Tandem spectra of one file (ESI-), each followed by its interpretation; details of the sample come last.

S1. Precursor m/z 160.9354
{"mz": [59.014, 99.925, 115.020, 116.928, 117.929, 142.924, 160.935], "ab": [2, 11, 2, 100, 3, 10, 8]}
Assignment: Likely inorganic or metal-containing ion. Retention time: 5.6 min. Collision energy 35.

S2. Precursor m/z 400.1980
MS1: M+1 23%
{"mz": [55.019, 61.888, 73.108, 99.008, 117.019, 300.182, 363.157, 400.197], "ab": [3, 2, 2, 100, 2, 11, 2, 7], "annotation": ["", "", "", "C4H3O3-", "", "C15H26NO5-", "", "C19H30NO8- precursor"]}
Assignment: Ion formula probably C19H30NO8-. Retention time: 5.6 min. Collision energy 35.

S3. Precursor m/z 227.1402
{"mz": [72.993, 82.030, 82.066, 114.056, 119.050, 135.045, 163.040, 181.050, 183.114, 227.140], "ab": [18, 15, 15, 44, 40, 58, 58, 100, 35, 22], "annotation": ["C2HO3-", "C4H4NO-", "C5H8N-", "C5H8NO2-", "C8H7O-", "C8H7O2- (loss of C3H12N2O)", "", "", "C9H15N2O2- (loss of C2H4O)", "C11H19N2O3- precursor"]}
Assignment: Ion formula C11H19N2O3-; adduct and structure open. A better scan would help confirm this. The spectrum may be mixed. Retention time: 5.5 min. Collision energy 35.

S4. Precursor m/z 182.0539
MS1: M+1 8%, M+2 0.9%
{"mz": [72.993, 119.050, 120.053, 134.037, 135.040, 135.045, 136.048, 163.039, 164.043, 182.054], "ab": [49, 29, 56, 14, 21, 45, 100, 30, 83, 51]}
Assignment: Ion formula C9H9O4-; adduct and structure open. What was isolated is the M+1 isotope of that ion. Retention time: 5.6 min. Collision energy 35.

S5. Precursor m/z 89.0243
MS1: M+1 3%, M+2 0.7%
{"mz": [71.014, 87.008, 89.024], "ab": [3, 2, 100], "annotation": ["C3H3O2- (loss of H2O)", "", "C3H5O3- precursor"]}
Assignment: [M-H]- of C3H6O3; best candidate, uncertain: Lactic acid, CC(O)C(=O)O. A better scan would help confirm this. Retention time: 5.6 min. Collision energy 35.
Chance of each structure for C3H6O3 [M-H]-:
  Lactic acid, CC(O)C(=O)O: 0.67
  Dihydroxyacetone, O=C(CO)CO: 0.07
  other: 0.26

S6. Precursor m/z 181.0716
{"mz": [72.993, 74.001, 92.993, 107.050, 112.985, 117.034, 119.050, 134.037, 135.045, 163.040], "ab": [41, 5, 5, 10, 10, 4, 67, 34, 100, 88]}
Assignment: Ion formula probably C6H13O6-. Much of the strong signal is not assigned to this ion. The spectrum may be mixed. Retention time: 5.6 min. Collision energy 35.

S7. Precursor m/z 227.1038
{"mz": [72.993, 82.030, 82.066, 114.056, 119.050, 135.045, 163.040, 181.050, 183.113, 227.103], "ab": [20, 13, 15, 35, 35, 52, 53, 100, 19, 15], "annotation": ["C2HO3-", "C4H4NO-", "C5H8N-", "C5H8NO2-", "C8H7O-", "C8H7O2- (loss of C2H8N2O2)", "C9H7O3- (loss of CH8N2O)", "C9H9O4- (loss of CH6N2)", "C9H15N2O2- (loss of CO2)", "C10H15N2O4- precursor"]}
Assignment: Ion formula probably C10H15N2O4-. The spectrum may be mixed. Retention time: 5.6 min. Collision energy 35.

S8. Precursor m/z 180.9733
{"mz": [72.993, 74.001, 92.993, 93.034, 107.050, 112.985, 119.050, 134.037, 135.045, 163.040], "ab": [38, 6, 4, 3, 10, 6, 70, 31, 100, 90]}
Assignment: Ion formula probably C3HF3NaO4-. Another ion of the same compound would help confirm this. Much of the strong signal is not assigned to this ion. The spectrum may be mixed. Retention time: 5.6 min. Collision energy 35.

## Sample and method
Sample origin: Homo sapiens
Acquired on: Thermo Fusion Tribrid Orbitrap
Clinical group: ulcerative colitis
Treatment: before FMT-AID
Material: colon biopsy
This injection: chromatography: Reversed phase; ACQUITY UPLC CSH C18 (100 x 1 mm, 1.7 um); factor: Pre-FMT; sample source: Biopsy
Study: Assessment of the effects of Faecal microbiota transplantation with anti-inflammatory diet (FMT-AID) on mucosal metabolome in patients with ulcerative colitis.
